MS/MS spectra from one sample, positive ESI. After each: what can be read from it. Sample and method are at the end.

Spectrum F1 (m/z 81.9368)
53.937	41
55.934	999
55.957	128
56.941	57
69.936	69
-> Likely inorganic or metal-containing ion. (p = 0.80). It comes off at 14 s.

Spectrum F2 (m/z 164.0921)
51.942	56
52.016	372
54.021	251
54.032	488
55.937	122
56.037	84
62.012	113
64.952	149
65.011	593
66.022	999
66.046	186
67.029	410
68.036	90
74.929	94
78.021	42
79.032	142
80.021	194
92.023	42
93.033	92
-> Tentatively 6-dimethylaminopurine, CN(C)c1ncnc2nc[nH]c12 (C7H9N5, [M+H]+). (p = 0.52). It comes off at 37 s.
Structure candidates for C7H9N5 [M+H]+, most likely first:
  6-dimethylaminopurine, CN(C)c1ncnc2nc[nH]c12 (0.52)
  N,N-dimethylpurin-4-amine, CN(C)C12N=CN=CC1=NC=N2 (0.03)
  not listed (0.45)
Peak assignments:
  54.032 = C3H4N+
  67.029 = C3H3N2+
  92.023 = C4H2N3+

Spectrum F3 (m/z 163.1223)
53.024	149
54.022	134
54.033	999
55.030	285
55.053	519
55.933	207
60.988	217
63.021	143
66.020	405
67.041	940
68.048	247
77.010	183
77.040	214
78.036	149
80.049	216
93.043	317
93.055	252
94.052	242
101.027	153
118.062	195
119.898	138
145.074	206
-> Ion C10H15N2+, likely [M+H]+ of C10H14N2; structure open. (p = 0.83). It comes off at 42 s.
Peak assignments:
  54.033 = C3H4N+
  55.030 = C2H3N2+
  55.053 = C4H7+
  63.021 = C5H3+
  68.048 = C4H6N+
  80.049 = C5H6N+
  93.043 = C5H5N2+

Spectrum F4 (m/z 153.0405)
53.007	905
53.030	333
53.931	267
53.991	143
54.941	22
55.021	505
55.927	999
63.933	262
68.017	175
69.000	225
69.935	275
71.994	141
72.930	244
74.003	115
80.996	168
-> Tentative composition C5H5N4O2+. This scan alone may not settle the call. Some main peaks are unassigned, so the spectrum may be mixed. It comes off at 32 s.

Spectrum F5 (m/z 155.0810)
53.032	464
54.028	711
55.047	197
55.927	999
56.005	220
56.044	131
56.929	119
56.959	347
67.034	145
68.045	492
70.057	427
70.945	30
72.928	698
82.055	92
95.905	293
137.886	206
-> Tentative composition C7H11N2O2+. Some main peaks are unassigned, so the spectrum may be mixed. It comes off at 33 s.

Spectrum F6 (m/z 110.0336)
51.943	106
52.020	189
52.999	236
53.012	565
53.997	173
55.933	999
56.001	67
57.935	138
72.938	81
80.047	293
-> Small ions: 53.012 C2HN2+. Formula: undetermined. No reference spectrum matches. It comes off at 32 s.

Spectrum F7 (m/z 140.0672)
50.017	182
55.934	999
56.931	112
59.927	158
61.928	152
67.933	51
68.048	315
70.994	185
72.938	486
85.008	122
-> The ion is C5H11NNaO2+. Another ion of the same compound would help confirm this. Some main peaks are unassigned, so the spectrum may be mixed. It comes off at 41 s.

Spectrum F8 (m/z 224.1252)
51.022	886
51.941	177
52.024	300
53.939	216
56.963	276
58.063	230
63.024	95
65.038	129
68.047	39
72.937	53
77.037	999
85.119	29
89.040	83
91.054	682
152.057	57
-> Tentative composition C12H18NO3+. This scan alone may not settle the call. (p = 0.88). It comes off at 9 s.
Peak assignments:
  51.022 = C4H3+
  63.024 = C5H3+
  65.038 = C5H5+
  77.037 = C6H5+
  91.054 = C7H7+

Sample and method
Sample origin: Antarctic bacteria
MS platform: Agilent QTOF
Study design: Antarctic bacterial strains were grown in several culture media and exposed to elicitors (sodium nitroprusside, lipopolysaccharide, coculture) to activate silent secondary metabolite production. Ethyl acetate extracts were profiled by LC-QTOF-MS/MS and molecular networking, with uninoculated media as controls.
Medium: CGA
Project: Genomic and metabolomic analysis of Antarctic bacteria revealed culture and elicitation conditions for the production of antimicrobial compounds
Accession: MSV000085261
